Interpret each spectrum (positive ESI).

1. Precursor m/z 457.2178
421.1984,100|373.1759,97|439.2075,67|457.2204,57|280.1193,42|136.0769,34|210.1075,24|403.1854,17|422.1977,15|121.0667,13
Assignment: Ion C21H33N2O9+, likely [M+H]+ of C21H32N2O9; structure open. Retention 2.5 min.
Annotated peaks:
439.2075: C21H31N2O8+ loss of H2O
421.1984: C21H29N2O7+ loss of 2 H2O
403.1854: C18H29NO9+•
373.1759: C20H25N2O5+ loss of CH8O4
280.1193: C14H18NO5+
136.0769: C8H10NO+

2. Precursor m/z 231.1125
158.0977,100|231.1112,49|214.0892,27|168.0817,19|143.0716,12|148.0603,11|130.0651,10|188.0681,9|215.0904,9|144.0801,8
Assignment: Likely Tetrahydroharman-3-carboxylic acid, CC1NC(C(=O)O)Cc2c1[nH]c1ccccc21 (C13H14N2O2, [M+H]+). Likely class: Harmala alkaloids. This scan alone may not settle the call. Retention 2.5 min.
Annotated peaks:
231.1112: C13H15N2O2+ (precursor)
168.0817: C12H10N+ loss of CH5NO2
158.0977: C11H12N+ loss of C2H3NO2
144.0801: C10H10N+ loss of C3H5NO2
130.0651: C9H8N+ indolylmethyl (quinolinium)
Candidates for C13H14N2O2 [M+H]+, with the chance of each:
Tetrahydroharman-3-carboxylic acid, CC1NC(C(=O)O)Cc2c1[nH]c1ccccc21 (0.77)
none of these (0.23)

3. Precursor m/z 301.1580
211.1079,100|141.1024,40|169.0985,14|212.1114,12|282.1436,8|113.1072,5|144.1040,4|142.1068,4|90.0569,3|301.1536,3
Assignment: Candidate ion formulas, none certain: C14H25N2O3S+ 0.62. Top candidate: [M+H]+ of C14H24N2O3S. Under C14H25N2O3S+: peaks explained: 211.1079 C10H15N2O3+, 141.1024 C7H13N2O+, 113.1072 C6H13N2+. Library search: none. Retention 2.5 min.

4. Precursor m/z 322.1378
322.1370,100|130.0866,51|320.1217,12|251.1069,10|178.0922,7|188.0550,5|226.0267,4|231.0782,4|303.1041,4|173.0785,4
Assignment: Low-mass fragments fit 130.0866 C6H12NO2+. No formula scored well. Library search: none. Retention 2.6 min.

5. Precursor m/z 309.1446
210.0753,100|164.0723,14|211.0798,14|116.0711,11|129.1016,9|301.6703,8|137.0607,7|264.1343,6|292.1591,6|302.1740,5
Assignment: Ion formula C15H21N2O5+; adduct and structure open. This scan alone may not settle the call. Retention 2.6 min.

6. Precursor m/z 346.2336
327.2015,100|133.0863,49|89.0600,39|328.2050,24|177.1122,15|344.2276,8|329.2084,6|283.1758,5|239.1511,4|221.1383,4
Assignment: Low-mass fragments fit 133.0863 C6H13O3+, 89.0600 C4H9O2+. No formula scored well. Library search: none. Retention 2.6 min.

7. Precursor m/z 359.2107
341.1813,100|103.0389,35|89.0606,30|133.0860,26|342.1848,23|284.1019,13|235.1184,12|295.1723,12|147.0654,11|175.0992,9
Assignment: Reads as magnesium adduct ion (MgC17H35O4S+). Retention 2.6 min.

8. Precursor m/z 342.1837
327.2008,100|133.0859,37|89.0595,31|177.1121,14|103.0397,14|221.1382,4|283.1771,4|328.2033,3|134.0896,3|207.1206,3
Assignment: Reads as magnesium adduct ion (MgC18H28N3S+). Retention 2.6 min.

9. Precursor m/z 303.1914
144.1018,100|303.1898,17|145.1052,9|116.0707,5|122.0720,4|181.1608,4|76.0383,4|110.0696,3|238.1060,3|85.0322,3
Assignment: Ion C14H27N2O5+, likely [M+H]+ of C14H26N2O5; structure open. Retention 2.6 min.
Annotated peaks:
303.1898: C14H27N2O5+ (precursor)
144.1018: C7H14NO2+
116.0707: C5H10NO2+

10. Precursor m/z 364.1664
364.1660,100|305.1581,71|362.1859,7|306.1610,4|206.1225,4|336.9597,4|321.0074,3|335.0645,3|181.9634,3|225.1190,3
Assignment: Tentative composition C21H22N3O3+. This scan alone may not settle the call. Retention 2.6 min.

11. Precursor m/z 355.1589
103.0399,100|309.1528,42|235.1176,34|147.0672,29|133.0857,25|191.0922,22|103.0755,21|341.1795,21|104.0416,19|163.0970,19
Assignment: Low-mass fragments fit 163.0970 C7H15O4+, 147.0672 C7H7N4+, 133.0857 C6H13O3+, 103.0755 C5H11O2+. No formula scored well. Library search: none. Retention 2.6 min.

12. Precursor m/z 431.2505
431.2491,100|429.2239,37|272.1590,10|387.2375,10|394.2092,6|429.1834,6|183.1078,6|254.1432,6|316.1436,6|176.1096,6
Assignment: Tentative composition C19H35N4O7+. This scan alone may not settle the call. Retention 2.6 min.

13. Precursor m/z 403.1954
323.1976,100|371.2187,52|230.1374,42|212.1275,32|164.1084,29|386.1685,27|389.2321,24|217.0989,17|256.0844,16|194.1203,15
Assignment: Mass differences fit NH3 to 386.1685. No formula scored well. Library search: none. Retention 2.6 min.

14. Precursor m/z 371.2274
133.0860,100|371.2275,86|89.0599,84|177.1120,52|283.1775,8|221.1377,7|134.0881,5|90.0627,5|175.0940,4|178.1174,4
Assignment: Likely Octaethylene glycol, OCCOCCOCCOCCOCCOCCOCCOCCO (C16H34O9, [M+H]+). Retention 2.7 min.
Annotated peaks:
371.2275: C16H35O9+ (precursor)
177.1120: C8H17O4+ from *CCOCCOCCOCCO
133.0860: C6H13O3+ from *CCOCCOCCO
89.0599: C4H9O2+ from *CCOCCO
Candidates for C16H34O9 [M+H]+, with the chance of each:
Octaethylene glycol, OCCOCCOCCOCCOCCOCCOCCOCCO (0.90)
none of these (0.10)

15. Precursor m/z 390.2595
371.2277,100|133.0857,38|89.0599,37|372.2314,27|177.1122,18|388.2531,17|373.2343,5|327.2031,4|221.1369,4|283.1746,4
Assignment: Low-mass fragments fit 133.0857 C6H13O3+, 89.0599 C4H9O2+. No formula scored well. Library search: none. Retention 2.7 min.

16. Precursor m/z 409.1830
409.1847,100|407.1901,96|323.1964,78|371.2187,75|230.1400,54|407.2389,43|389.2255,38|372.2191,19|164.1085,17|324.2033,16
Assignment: Tentative composition C16H34KO9+. Another ion of the same compound would help confirm this. Much of the strong signal is not assigned to this ion. Retention 2.7 min.

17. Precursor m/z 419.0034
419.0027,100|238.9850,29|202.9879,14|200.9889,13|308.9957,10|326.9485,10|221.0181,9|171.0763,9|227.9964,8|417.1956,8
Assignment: Low-mass fragments fit 171.0763 C7H11N2O3+. No formula scored well. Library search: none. Retention 2.7 min.

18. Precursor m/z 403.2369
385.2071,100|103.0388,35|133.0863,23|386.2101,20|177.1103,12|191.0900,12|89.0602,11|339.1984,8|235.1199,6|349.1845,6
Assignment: Reads as magnesium adduct ion (MgC14H36N4O6Na+). Retention 2.7 min.

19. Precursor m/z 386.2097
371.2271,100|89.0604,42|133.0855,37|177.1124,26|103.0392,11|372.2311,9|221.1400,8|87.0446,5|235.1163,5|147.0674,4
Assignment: Reads as magnesium adduct ion (MgC13H34N2O9+). This scan alone may not settle the call. Retention 2.7 min.

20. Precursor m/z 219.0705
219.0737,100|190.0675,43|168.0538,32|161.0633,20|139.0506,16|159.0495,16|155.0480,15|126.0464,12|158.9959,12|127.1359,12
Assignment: Mass differences fit C2H4O2 to 159.0495. No formula scored well. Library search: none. Retention 2.7 min.

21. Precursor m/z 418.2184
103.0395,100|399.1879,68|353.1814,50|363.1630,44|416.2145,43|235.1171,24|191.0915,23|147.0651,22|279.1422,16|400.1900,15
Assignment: Low-mass fragments fit 103.0395 C4H7O3+. No formula scored well. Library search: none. Retention 2.7 min.

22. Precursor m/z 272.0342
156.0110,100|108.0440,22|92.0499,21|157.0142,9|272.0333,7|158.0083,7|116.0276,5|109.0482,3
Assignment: Tentatively sulfamethizole, Cc1nnc(NS(=O)(=O)c2ccc(N)cc2)s1 or a related isomer (C9H10N4O2S2, [M+H]+). What was isolated is the M+1 isotope of that ion. Retention 2.7 min.

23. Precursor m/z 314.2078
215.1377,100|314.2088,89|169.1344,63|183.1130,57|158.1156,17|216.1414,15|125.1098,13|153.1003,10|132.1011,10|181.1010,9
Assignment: Low-mass fragments fit 169.1344 C9H17N2O+. No formula scored well. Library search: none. Retention 2.8 min.

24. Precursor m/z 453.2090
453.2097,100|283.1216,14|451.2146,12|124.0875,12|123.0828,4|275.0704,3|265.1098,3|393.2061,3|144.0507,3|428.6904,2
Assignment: Tentative composition C24H31F2O6+. This scan alone may not settle the call. Retention 2.8 min.

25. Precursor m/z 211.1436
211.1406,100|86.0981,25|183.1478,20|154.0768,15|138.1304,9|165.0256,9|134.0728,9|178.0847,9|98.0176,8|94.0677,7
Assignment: Mass differences fit CO to 183.1478. No formula scored well. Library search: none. Retention 2.8 min.

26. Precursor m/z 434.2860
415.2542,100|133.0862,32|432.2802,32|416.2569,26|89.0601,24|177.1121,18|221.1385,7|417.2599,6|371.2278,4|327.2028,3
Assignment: Low-mass fragments fit 133.0862 C6H13O3+, 89.0601 C4H9O2+. No formula scored well. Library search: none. Retention 2.8 min.

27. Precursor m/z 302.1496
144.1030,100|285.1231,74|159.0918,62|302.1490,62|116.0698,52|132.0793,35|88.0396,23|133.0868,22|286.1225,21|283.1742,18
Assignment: [M+H]+ of C16H19N3O3; probably trp-pro, NC(Cc1c[nH]c2ccccc12)C(=O)N1CCCC1C(=O)O or a near isomer. Retention 2.8 min.
Annotated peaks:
302.1490: C16H20N3O3+ (precursor)
285.1231: C16H17N2O3+ loss of NH3
159.0918: C10H11N2+
144.1030: C7H14NO2+
116.0698: C5H10NO2+
88.0396: C3H6NO2+
Candidates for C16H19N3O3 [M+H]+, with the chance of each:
trp-pro, NC(Cc1c[nH]c2ccccc12)C(=O)N1CCCC1C(=O)O (0.45)
none of these (0.55)

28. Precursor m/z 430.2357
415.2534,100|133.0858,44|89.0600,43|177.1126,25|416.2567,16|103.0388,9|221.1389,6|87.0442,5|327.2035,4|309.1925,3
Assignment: Low-mass fragments fit 133.0858 C6H13O3+, 103.0388 C4H7O3+, 89.0600 C4H9O2+. No formula scored well. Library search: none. Retention 2.8 min.

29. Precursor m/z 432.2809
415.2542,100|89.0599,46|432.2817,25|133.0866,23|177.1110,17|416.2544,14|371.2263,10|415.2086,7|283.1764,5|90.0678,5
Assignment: Tentative composition C18H42NO10+. Another ion of the same compound would help confirm this. Retention 2.9 min.
Annotated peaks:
432.2817: C18H42NO10+ (precursor)
415.2542: C18H39O10+ loss of NH3
283.1764: C12H27O7+
133.0866: C6H13O3+
89.0599: C4H9O2+

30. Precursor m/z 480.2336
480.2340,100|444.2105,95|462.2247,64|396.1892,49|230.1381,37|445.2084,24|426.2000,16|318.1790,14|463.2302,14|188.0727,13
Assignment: Mass differences fit H2O to 462.2247. No formula scored well. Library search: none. Retention 2.9 min.

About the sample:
Organism or sample type: Homo sapiens
Instrument: maXis impact HD
Study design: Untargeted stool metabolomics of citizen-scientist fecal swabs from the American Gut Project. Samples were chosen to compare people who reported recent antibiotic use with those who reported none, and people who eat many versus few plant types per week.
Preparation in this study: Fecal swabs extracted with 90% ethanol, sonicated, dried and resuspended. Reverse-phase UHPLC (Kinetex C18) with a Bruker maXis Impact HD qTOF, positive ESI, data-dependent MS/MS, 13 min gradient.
Material: stool (fecal swab)
Extract: 90% ethanol-water
Method: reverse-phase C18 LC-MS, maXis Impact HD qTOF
Data set: American Gut Phase 1 - Metabolomics
